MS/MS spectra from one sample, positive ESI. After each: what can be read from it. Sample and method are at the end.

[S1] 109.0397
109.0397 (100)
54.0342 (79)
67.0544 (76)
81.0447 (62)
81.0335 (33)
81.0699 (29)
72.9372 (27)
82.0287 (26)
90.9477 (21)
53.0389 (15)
Tentative composition C5H5N2O+. Eluted at 371 s.

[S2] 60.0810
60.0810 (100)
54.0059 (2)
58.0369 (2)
Tentative composition C3H10N+. Possibly formed in the source. Eluted at 361 s.

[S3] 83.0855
55.0546 (100) C4H7+ (loss of C2H4)
55.0182 (8)
80.0348 (5)
71.0292 (5)
83.0854 (5) C6H11+ precursor
53.0390 (4) C4H5+ (loss of C2H6)
Tentative composition C6H11+. Estimated probability 0.86. Eluted at 360 s.

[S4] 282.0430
240.0323 (100) C10H10NO4S+ (loss of C2H2O)
282.0439 (31) C12H12NO5S+ precursor
162.0548 (24) C9H8NO2+
144.0439 (13) C9H6NO+
134.0600 (11) C8H8NO+
159.0678 (8)
158.0602 (7) C10H8NO+
178.7858 (3)
150.0772 (3)
129.8885 (3)
C12H12NO5S+; most likely C12H11NO5S as [M+H]+. No structure assigned. Likely class: Naphthalenes. Estimated probability 0.84. Eluted at 361 s.

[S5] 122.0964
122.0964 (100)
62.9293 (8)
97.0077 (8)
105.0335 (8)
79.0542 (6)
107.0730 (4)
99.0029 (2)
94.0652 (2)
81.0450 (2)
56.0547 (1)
C8H12N+; most likely C8H11N as [M+H]+. No structure assigned. Eluted at 358 s.

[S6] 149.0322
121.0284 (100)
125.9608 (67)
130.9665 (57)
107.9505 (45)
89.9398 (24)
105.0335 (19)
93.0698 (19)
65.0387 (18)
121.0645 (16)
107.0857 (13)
No formula scored well. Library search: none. Eluted at 367 s.

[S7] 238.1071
192.1019 (100) C11H14NO2+ (loss of CH2O2)
165.0544 (21) C9H9O3+ (loss of C3H7NO)
238.1076 (17) C12H16NO4+ precursor
123.0440 (7) C7H7O2+
174.0914 (6) C11H12NO+ (loss of CH2O2 + H2O)
135.0679 (5)
147.0441 (3)
103.9289 (3)
119.0492 (3)
74.0604 (2)
[M+H]+ of C12H15NO4; best candidate, uncertain: 3-(4-hydroxyphenyl)-2-(2-oxopropylamino)propanoic acid, CC(=O)CNC(Cc1ccc(O)cc1)C(=O)O. Likely class: Carboxylic acids and derivatives. Estimated probability 0.58. Eluted at 370 s.
Possible structures for C12H15NO4 [M+H]+ (probability): 3-(4-hydroxyphenyl)-2-(2-oxopropylamino)propanoic acid, CC(=O)CNC(Cc1ccc(O)cc1)C(=O)O: 58%; none of these: 42%

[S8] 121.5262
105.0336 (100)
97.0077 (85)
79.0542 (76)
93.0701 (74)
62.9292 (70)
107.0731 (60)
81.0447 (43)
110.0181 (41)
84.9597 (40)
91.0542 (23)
No formula scored well. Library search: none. Eluted at 367 s.

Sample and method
Sample origin: Homo sapiens
Sample: material: stool; treatment: omnivore diet; method: LC-MS/MS positive, data-dependent MS2 setting IE1; extract: lyophilized
Data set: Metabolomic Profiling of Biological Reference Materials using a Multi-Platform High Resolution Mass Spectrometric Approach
